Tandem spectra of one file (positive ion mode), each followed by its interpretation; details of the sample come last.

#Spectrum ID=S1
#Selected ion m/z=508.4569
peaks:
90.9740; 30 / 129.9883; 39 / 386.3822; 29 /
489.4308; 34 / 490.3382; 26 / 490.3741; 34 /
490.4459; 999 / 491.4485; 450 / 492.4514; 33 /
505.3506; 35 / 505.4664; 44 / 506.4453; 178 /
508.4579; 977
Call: Losses from the precursor: H2O to 490.4459. Candidate ion formulas, none certain: C35H58NO+, score 0.62; C32H62NOS+, score 0.21. The first would be C35H57NO as [M+H]+. Retention 10.9 min.

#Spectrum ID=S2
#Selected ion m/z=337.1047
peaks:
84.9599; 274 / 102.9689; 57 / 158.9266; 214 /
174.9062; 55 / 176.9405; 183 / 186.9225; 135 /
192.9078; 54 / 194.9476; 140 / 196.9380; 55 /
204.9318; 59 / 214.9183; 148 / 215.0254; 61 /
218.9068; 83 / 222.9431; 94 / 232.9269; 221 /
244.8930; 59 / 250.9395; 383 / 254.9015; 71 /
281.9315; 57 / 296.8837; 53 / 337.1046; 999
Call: Tentative composition C18H18NaO5+. Another ion of the same compound would help confirm this. Some main peaks are unassigned, so the spectrum may be mixed. Retention 12.2 min.

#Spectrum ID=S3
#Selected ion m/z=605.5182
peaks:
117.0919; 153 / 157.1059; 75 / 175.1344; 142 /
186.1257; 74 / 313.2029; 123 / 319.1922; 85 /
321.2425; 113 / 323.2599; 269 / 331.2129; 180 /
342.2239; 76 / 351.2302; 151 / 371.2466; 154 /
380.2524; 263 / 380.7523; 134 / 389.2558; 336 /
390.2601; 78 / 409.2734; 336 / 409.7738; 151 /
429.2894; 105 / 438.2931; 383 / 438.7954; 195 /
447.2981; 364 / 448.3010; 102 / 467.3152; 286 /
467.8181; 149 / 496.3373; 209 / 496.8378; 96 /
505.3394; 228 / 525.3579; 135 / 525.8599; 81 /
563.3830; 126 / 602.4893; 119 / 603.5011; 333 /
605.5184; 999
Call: Tentative composition C36H70NaO5+. Another ion of the same compound would help confirm this. Some main peaks are unassigned, so the spectrum may be mixed. Retention 10.5 min.

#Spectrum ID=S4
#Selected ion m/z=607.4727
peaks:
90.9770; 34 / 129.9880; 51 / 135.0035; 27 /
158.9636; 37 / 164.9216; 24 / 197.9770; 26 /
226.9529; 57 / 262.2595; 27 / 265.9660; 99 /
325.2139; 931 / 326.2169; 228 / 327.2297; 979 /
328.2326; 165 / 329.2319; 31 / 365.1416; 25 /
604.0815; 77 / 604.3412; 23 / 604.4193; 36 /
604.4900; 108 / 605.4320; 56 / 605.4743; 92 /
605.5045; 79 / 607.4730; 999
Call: Candidate ion formulas, none certain: C32H67N2O6S+, score 0.10. Retention 11.3 min.

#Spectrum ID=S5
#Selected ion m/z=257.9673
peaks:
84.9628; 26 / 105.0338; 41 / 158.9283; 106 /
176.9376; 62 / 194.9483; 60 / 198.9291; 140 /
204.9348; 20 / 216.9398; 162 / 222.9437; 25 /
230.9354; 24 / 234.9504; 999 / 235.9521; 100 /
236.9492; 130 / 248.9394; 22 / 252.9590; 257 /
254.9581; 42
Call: Likely inorganic or metal-containing ion. Confidence 0.80. Retention 12.5 min.

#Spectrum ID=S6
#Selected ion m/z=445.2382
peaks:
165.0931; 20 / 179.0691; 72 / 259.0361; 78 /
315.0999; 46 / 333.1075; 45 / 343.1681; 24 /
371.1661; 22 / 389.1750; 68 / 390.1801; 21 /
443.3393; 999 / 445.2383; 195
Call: Tentative composition C20H39NaO7P+. This scan alone may not settle the call. Some main peaks are unassigned, so the spectrum may be mixed. Retention 10.5 min.

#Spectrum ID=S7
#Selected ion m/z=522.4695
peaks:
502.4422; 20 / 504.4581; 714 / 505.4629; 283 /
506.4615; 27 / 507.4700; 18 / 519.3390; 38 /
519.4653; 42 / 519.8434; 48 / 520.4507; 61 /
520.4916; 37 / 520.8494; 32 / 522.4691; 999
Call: Losses from the precursor: H2O to 504.4581. Candidate ion formulas, none certain: C29H65NO4P+, score 0.89. Retention 11.7 min.

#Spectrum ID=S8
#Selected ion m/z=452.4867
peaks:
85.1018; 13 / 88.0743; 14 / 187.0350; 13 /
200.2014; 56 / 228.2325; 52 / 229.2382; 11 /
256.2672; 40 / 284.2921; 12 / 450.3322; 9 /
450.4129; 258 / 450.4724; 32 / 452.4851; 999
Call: Tentative composition C30H62NO+. This scan alone may not settle the call. Retention 11.6 min.

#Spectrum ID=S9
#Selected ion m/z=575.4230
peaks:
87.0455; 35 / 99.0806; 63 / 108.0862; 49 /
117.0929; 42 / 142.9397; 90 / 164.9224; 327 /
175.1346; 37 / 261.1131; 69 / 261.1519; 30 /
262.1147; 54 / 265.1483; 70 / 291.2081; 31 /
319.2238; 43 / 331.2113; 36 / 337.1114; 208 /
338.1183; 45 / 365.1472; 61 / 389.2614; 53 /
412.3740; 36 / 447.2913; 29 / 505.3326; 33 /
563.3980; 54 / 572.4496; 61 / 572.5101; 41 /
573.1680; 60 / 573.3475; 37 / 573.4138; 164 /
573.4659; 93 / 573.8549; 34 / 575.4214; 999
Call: Low-mass fragments fit 117.0929 C6H13O2+, 87.0455 C4H7O2+. Retention 10.3 min.

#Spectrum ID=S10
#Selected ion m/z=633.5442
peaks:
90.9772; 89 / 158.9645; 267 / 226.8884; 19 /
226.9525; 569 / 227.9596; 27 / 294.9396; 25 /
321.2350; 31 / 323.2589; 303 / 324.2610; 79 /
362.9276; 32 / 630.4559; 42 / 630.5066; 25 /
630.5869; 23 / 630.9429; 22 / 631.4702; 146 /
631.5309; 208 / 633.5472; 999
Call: Likely inorganic or metal-containing ion. Confidence 0.80. Retention 11.7 min.

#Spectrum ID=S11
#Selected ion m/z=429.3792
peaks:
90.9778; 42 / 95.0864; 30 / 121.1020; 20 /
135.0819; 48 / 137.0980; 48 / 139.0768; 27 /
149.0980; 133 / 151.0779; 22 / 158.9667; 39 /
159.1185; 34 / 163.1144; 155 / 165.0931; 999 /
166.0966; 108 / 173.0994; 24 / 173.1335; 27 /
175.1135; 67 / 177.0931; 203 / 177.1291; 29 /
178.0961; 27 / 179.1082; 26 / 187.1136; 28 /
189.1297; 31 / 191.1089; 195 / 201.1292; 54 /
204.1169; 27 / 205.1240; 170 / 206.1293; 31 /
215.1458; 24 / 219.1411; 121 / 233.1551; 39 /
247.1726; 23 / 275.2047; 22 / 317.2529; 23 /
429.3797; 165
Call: Tentative composition C29H49O2+. Class: Prenol lipids. This scan alone may not settle the call. Confidence 0.85. Retention 10.2 min.
Chance of each structure: Cc1c(C)c2c(c(C)c1O)CCC(C)(C=CCC(C)CCCC(C)CCCC(C)C)O2 as [M+H]+: 0.11; Cc1c(C)c2c(c(C)c1O)CCC(C)(CCCC(C)CCCC(C)CCCC(C)(C)O)O2 as [M+H-H2O]+: 0.06; 13-hydroxy-alpha-tocopherol, Cc1c(C)c2c(c(C)c1O)CCC(C)(CCCC(C)CCCC(C)CCCC(C)CO)O2 as [M+H-H2O]+: 0.03; something else: 0.80
Fragment ions: 205.1240: C13H17O2+; 201.1292: C14H17O+; 191.1089: C12H15O2+; 177.0931: C11H13O2+; 175.1135: C12H15O+; 165.0931: C10H13O2+; 149.0980: C10H13O+; 137.0980: C9H13O+; 135.0819: C9H11O+

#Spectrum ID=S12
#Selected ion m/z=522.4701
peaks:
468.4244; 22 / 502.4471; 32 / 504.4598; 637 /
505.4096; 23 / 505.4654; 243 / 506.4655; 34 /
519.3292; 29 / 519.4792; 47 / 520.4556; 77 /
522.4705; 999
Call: Losses from the precursor: H2O to 504.4598. Candidate ion formulas, none certain: C36H60NO+, score 0.86. The first would be C36H59NO as [M+H]+. Retention 11.1 min.

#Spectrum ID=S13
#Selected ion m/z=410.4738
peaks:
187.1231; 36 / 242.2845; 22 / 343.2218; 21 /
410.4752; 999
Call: Tentative composition C28H60N+. Retention 11.5 min.

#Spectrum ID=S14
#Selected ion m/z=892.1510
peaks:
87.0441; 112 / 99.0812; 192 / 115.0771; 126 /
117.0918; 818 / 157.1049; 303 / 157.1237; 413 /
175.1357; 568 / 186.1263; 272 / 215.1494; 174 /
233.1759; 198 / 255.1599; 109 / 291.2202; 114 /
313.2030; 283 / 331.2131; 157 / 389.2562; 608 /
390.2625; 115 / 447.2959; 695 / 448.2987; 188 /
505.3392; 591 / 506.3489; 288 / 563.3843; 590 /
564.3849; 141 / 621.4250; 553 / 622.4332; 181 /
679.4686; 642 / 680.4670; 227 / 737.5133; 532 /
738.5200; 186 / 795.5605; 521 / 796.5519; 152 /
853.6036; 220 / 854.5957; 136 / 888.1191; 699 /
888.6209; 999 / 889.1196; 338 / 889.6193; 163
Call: Low-mass fragments fit 115.0771 C6H11O2+, 87.0441 C4H7O2+. Retention 10.6 min.

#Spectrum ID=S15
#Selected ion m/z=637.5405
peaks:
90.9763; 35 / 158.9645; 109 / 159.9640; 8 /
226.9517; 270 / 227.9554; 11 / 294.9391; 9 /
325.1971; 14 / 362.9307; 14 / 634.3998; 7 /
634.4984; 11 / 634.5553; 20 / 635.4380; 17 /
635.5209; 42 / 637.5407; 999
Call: Likely inorganic or metal-containing ion. Confidence 0.80. Retention 11.9 min.

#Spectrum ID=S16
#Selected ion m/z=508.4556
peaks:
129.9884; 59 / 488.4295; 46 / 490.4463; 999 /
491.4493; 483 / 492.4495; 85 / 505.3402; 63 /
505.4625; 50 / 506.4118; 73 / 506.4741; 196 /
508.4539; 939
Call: Losses from the precursor: H2O to 490.4463. Candidate ion formulas, none certain: C35H58NO+, score 0.76; C32H62NOS+, score 0.09. The first would be C35H57NO as [M+H]+. Retention 11.4 min.

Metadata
Organism or sample type: Homo sapiens
Instrument: impact
Material: Urine
Method: C18 RP-UHPLC, positive mode, Bruker Maxis Impact
Dataset: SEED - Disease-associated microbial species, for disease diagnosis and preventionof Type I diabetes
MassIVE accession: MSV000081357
